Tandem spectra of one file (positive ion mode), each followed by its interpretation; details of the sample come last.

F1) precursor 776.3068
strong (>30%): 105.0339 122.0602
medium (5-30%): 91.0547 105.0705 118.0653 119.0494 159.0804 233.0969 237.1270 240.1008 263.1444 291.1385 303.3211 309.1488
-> Tentative composition C45H46NO11+. Eluted at 566 s.
Peak assignments: 91.0547 C7H7+; 105.0339 C7H5O+; 105.0705 C8H9+; 118.0653 C8H8N+; 119.0494 C8H7O+; 122.0602 C7H8NO+; 159.0804 C11H11O+; 233.0969 C17H13O+; 237.1270 C17H17O+; 263.1444 C19H19O+; 291.1385 C20H19O2+; 309.1488 C20H21O3+
Ranked candidates: 0.14 CC(=O)OC1C2=C(C)C(OC(=O)C(O)C(NC(=O)c3ccccc3)c3ccccc3)CC(O)(C(OC(=O)c3ccccc3)c3ccccc3C1OC(C)=O)C2(C)C as [M+H]+; 0.07 C=C1C2=CC(=O)C3(C)C(O)CC4OCC4(OC(C)=O)C3C(OC(=O)c3ccccc3)C(O)(CC1OC(=O)C(O)C(NC(=O)c1ccccc1)c1ccccc1)C2(C)C as [M+H-H2O]+; 0.79 something else

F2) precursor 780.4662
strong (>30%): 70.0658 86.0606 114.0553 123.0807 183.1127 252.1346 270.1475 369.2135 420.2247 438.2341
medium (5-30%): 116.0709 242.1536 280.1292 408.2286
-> By mass alone: 123.0807 C8H11O+, 116.0709 C5H10NO2+, 114.0553 C5H8NO2+, 86.0606 C4H8NO+. No confident formula. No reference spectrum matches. Eluted at 572 s.

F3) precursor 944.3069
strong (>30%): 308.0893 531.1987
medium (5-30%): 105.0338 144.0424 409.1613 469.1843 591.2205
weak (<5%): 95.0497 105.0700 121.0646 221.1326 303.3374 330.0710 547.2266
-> Tentative composition C48H50F3NNaO14+. Eluted at 565 s.
Ranked candidates for C48H50F3NO14 [M+Na]+: 0.28 CC(=O)OC1C(=O)C2(C)C(O)CC3OCC3(OC(C)=O)C2C(OC(=O)c2ccccc2)C2(O)CC(OC(=O)C(O)C(NC(=O)c3ccccc3)c3ccc(C(F)(F)F)cc3)C(C)=C1C2(C)C; 0.03 CC(=O)OC1C(=O)C2(C)C(O)CC3OCC3(OC(C)=O)C2C(OC(=O)c2ccccc2)C2C(O)C(OC(=O)C(O)C(NC(=O)c3ccccc3)c3ccc(C(F)(F)F)cc3)C(C)=C1C2(C)C; 0.69 something else

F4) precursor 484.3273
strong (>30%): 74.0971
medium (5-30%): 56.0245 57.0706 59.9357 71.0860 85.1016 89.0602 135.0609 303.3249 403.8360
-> By mass alone: 89.0602 C4H9O2+, 85.1016 C6H13+, 71.0860 C5H11+. Possible markers: 89.0602 (polyethylene glycol unit). No confident formula. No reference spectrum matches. Eluted at 583 s.

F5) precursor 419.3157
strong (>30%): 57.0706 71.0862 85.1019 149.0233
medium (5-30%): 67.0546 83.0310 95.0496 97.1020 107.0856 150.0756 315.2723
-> C26H43O4+; most likely C26H42O4 as [M+H]+. No structure assigned. Likely class: Benzene and substituted derivatives. Eluted at 572 s.
Peak assignments: 57.0706 C4H9+; 67.0546 C5H7+; 71.0862 C5H11+; 85.1019 C6H13+; 95.0496 C6H7O+; 97.1020 C7H13+; 107.0856 C8H11+; 149.0233 C8H5O3+
Ranked candidates for C26H42O4 [M+H]+: 0.30 Diisononyl phthalate, CC(C)CCCCCCOC(=O)c1ccccc1C(=O)OCCCCCCC(C)C; 0.05 Bis(3,5,5-trimethylhexyl) phthalate, CC(CCOC(=O)c1ccccc1C(=O)OCCC(C)CC(C)(C)C)CC(C)(C)C; 0.03 bis(2,4-dimethylheptyl) benzene-1,2-dicarboxylate, CCCC(C)CC(C)COC(=O)c1ccccc1C(=O)OCC(C)CC(C)CCC; 0.62 something else

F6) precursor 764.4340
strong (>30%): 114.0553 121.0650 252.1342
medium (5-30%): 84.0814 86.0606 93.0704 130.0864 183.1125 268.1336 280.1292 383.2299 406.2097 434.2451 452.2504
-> Tentative composition C40H58N7O8+. Eluted at 574 s.
Peak assignments: 84.0814 C5H10N+; 86.0606 C4H8NO+; 93.0704 C7H9+; 114.0553 C5H8NO2+; 121.0650 C8H9O+; 130.0864 C6H12NO2+; 183.1125 C9H15N2O2+; 252.1342 C12H18N3O3+; 268.1336 C17H18NO2+; 280.1292 C13H18N3O4+; 383.2299 C18H31N4O5+; 406.2097 C19H28N5O5+; 434.2451 C26H32N3O3+; 452.2504 C21H34N5O6+

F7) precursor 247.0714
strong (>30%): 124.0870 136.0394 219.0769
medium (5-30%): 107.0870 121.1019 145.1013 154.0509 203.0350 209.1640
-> Tentative composition C12H11N2O4+. Another ion of the same compound would help confirm this. Eluted at 576 s.
Peak assignments: 136.0394 C7H6NO2+; 154.0509 C7H8NO3+; 203.0350 C11H7O4+; 219.0769 C11H11N2O3+

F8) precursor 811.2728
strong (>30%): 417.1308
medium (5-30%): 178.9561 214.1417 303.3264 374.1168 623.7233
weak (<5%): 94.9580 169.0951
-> Tentative composition C46H44NaO12+. Eluted at 579 s.
Peak assignments: 417.1308 C23H22NaO6+

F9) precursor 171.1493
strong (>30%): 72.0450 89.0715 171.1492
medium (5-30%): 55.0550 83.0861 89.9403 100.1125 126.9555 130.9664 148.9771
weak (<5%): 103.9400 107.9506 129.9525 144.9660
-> C9H19N2O+; most likely C9H18N2O as [M+H]+. No structure assigned. Eluted at 571 s.
Peak assignments: 55.0550 C4H7+; 72.0450 C3H6NO+; 83.0861 C6H11+; 89.0715 C3H9N2O+; 100.1125 C6H14N+; 171.1492 C9H19N2O+ precursor
Ranked candidates for C9H18N2O [M+H]+: 0.15 3-Cyclohexyl-1,1-dimethylurea, CN(C)C(=O)NC1CCCCC1; 0.85 something else

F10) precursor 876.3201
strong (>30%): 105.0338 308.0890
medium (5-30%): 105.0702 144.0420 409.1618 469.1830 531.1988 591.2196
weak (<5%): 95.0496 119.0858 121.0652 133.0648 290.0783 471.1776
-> Tentatively Paclitaxel, CC(=O)OC1C(=O)C2(C)C(O)CC3OCC3(OC(C)=O)C2C(OC(=O)c2ccccc2)C2(O)CC(OC(=O)C(O)C(NC(=O)c3ccccc3)c3ccccc3)C(C)=C1C2(C)C (C47H51NO14, [M+Na]+). Likely class: Prenol lipids. Eluted at 565 s.
Peak assignments: 105.0338 C7H5O+; 105.0702 C8H9+; 144.0420 C7H7NNaO+; 290.0783 C16H13NNaO3+; 308.0890 C16H15NNaO4+; 409.1618 C22H26NaO6+; 531.1988 C29H32NaO8+; 591.2196 C31H36NaO10+
Ranked candidates for C47H51NO14 [M+Na]+: 0.56 Paclitaxel, CC(=O)OC1C(=O)C2(C)C(O)CC3OCC3(OC(C)=O)C2C(OC(=O)c2ccccc2)C2(O)CC(OC(=O)C(O)C(NC(=O)c3ccccc3)c3ccccc3)C(C)=C1C2(C)C; 0.05 CC(=O)OC1C(=O)C2(C)C(O)CC3OCC3(OC(=O)c3ccccc3)C2C(OC(C)=O)C2(O)CC(OC(=O)C(O)C(NC(=O)c3ccccc3)c3ccccc3)C(C)=C1C2(C)C; 0.04 CC(=O)OC1C(=O)C2(C)C(O)CC(OC(C)=O)C3(CO3)C2C(OC(=O)c2ccccc2)C2(O)CC(OC(=O)C(O)C(NC(=O)c3ccccc3)c3ccccc3)C(C)=C1C2(C)C; 0.35 something else

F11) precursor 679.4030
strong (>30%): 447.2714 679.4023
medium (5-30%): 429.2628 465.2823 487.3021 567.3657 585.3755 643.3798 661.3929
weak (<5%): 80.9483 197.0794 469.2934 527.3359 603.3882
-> Tentatively Monensin B, COC(C(C)C(=O)O)C(C)C1OC2(CCC(C)(C3CCC(C)(C4OC(C5OC(O)(CO)C(C)CC5C)CC4C)O3)O2)CC(O)C1C or a related isomer (C35H60O11, [M+Na]+). Likely class: Fatty Acyls. Eluted at 578 s.
Peak assignments: 197.0794 C8H14NaO4+; 429.2628 C24H38NaO5+; 447.2714 C24H40NaO6+; 465.2823 C24H42NaO7+; 469.2934 C27H42NaO5+; 585.3755 C33H54NaO7+; 661.3929 C35H58NaO10+; 679.4023 C35H60NaO11+ precursor
Ranked candidates for C35H60O11 [M+Na]+: 0.25 Monensin B, COC(C(C)C(=O)O)C(C)C1OC2(CCC(C)(C3CCC(C)(C4OC(C5OC(O)(CO)C(C)CC5C)CC4C)O3)O2)CC(O)C1C; 0.75 something else

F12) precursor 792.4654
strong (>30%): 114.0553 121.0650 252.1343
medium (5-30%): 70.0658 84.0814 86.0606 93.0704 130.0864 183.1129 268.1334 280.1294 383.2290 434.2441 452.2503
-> By mass alone: 130.0864 C6H12NO2+, 121.0650 C8H9O+, 114.0553 C5H8NO2+, 93.0704 C7H9+, 86.0606 C4H8NO+, 84.0814 C5H10N+. Possible markers: 84.0814 (lysine or pipecolate immonium). No confident formula. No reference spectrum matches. Eluted at 574 s.

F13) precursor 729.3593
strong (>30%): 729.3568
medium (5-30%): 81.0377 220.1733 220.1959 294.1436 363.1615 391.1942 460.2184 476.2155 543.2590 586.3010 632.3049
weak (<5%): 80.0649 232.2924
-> C37H50N6NaO8+; most likely C37H50N6O8 as [M+Na]+. No structure assigned. Eluted at 570 s.
Peak assignments: 294.1436 C12H21N3NaO4+; 391.1942 C14H27N6O7+; 543.2590 C29H36N4NaO5+; 586.3010 C31H41N5NaO5+; 632.3049 C32H43N5NaO7+; 729.3568 C37H50N6NaO8+ precursor
Ranked candidates for C37H50N6O8 [M+Na]+: 0.14 CCCC=CC=CC(=O)NC(Cc1ccccc1)C(=O)NC1COC(=O)C2CCCN2C(=O)C(C)NC(=O)C(C)N(C)C(=O)C2CCCN2C1=O (in silico); 0.86 something else

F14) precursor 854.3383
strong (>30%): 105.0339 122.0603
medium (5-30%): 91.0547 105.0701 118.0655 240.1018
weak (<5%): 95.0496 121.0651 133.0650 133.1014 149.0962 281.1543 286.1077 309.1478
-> Tentatively Paclitaxel, CC(=O)OC1C(=O)C2(C)C(O)CC3OCC3(OC(C)=O)C2C(OC(=O)c2ccccc2)C2(O)CC(OC(=O)C(O)C(NC(=O)c3ccccc3)c3ccccc3)C(C)=C1C2(C)C (C47H51NO14, [M+H]+). Likely class: Prenol lipids. Eluted at 565 s.
Peak assignments: 91.0547 C7H7+; 95.0496 C6H7O+; 105.0339 C7H5O+; 105.0701 C8H9+; 118.0655 C8H8N+; 121.0651 C8H9O+; 122.0603 C7H8NO+; 133.0650 C9H9O+; 133.1014 C10H13+; 240.1018 C15H14NO2+; 286.1077 C16H16NO4+
Ranked candidates for C47H51NO14 [M+H]+: 0.53 Paclitaxel, CC(=O)OC1C(=O)C2(C)C(O)CC3OCC3(OC(C)=O)C2C(OC(=O)c2ccccc2)C2(O)CC(OC(=O)C(O)C(NC(=O)c3ccccc3)c3ccccc3)C(C)=C1C2(C)C; 0.05 CC(=O)OC1C(=O)C2(C)C(O)CC3OCC3(OC(=O)c3ccccc3)C2C(OC(C)=O)C2(O)CC(OC(=O)C(O)C(NC(=O)c3ccccc3)c3ccccc3)C(C)=C1C2(C)C; 0.42 something else

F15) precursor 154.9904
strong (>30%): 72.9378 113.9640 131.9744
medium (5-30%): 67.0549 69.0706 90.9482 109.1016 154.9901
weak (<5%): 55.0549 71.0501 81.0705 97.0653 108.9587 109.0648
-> Reads as inorganic or metal-containing ion. Eluted at 583 s.

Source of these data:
Mass spectrometer: Q Exactive HF
Study design: A commercial natural products pool at 5 ug/mL was analysed by LC-MS/MS with data-dependent acquisition. Individual DDA parameters (AGC target, collision energy, Top N, exclusion, isolation window, resolution, microscans) were varied to find the best settings.
Preparation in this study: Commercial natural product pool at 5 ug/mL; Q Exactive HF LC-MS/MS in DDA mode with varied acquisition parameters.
Dose: 5 ug/mL
Material: commercial natural products pool
Method: DDA, isotope exclusion on
Data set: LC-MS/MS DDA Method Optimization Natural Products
Keywords: Natural compounds, Parameters, DDA
